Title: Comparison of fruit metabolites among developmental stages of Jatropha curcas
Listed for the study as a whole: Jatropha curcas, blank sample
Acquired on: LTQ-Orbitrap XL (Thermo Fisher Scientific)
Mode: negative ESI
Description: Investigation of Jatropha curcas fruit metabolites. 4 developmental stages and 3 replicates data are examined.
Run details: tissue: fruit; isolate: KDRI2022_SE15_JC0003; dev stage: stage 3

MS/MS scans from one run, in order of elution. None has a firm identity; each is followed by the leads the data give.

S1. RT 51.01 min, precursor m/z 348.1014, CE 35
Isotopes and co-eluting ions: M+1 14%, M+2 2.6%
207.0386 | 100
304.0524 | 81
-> Tentative composition C16H18N3O4S-. This scan alone may not settle the call. Much of the strong signal is not assigned to this ion.

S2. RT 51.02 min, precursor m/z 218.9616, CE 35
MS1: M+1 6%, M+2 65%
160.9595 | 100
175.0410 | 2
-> The ion is C8H5Cl2O3-. Much of the strong signal is not assigned to this ion.

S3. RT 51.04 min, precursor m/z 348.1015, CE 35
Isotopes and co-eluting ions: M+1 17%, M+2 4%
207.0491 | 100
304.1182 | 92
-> Likely Ampicillin, CC1(C)SC2C(NC(=O)C(N)c3ccccc3)C(=O)N2C1C(=O)O or a close isomer (C16H19N3O4S, [M-H]-). This scan alone may not settle the call. Estimated probability 0.75.
Annotated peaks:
207.0491 C11H11O2S-
Candidates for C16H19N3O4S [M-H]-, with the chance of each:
Ampicillin, CC1(C)SC2C(NC(=O)C(N)c3ccccc3)C(=O)N2C1C(=O)O: 0.16
other: 0.84

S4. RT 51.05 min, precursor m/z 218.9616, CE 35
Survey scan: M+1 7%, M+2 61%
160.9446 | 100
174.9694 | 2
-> Tentative composition C8H5Cl2O3-. This scan alone may not settle the call. Much of the strong signal is not assigned to this ion.

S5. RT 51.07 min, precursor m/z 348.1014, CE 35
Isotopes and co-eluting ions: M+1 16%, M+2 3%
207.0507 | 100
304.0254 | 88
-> Tentative composition C16H18N3O4S-. This scan alone may not settle the call. Much of the strong signal is not assigned to this ion.

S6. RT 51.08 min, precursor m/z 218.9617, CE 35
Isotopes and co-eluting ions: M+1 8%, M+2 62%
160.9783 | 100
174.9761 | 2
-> Tentative composition C8H5Cl2O3-. This scan alone may not settle the call. Much of the strong signal is not assigned to this ion.

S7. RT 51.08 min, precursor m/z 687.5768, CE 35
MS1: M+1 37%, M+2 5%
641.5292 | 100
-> Reads as inorganic or metal-containing ion. This scan alone may not settle the call. Estimated probability 0.78.

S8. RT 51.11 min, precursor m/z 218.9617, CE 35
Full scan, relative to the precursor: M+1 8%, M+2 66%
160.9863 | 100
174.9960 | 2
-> Tentative composition C8H5Cl2O3-. This scan alone may not settle the call. Much of the strong signal is not assigned to this ion.

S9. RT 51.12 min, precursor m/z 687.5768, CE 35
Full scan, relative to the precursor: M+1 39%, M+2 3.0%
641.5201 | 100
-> Reads as inorganic or metal-containing ion. This scan alone may not settle the call. Estimated probability 0.78.

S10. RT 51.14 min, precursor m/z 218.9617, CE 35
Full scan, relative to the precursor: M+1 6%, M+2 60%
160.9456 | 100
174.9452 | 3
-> Tentative composition C8H5Cl2O3-. This scan alone may not settle the call. Much of the strong signal is not assigned to this ion.

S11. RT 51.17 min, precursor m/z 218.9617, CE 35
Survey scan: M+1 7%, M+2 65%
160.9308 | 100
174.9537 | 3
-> The ion is C8H5Cl2O3-. This scan alone may not settle the call. Much of the strong signal is not assigned to this ion.

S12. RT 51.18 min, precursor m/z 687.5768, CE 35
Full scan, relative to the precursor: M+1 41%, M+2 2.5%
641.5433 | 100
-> Reads as inorganic or metal-containing ion. This scan alone may not settle the call. Estimated probability 0.78.

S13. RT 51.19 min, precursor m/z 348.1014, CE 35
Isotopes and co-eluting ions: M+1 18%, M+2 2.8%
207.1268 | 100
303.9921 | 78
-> Tentative composition C16H18N3O4S-. This scan alone may not settle the call.

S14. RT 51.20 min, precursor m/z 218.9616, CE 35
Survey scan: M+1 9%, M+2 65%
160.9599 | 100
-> The ion is C8H5Cl2O3-. This scan alone may not settle the call. Much of the strong signal is not assigned to this ion.

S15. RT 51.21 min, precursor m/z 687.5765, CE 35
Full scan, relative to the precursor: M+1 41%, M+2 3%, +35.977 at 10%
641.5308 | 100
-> Reads as inorganic or metal-containing ion. This scan alone may not settle the call. Estimated probability 0.78.
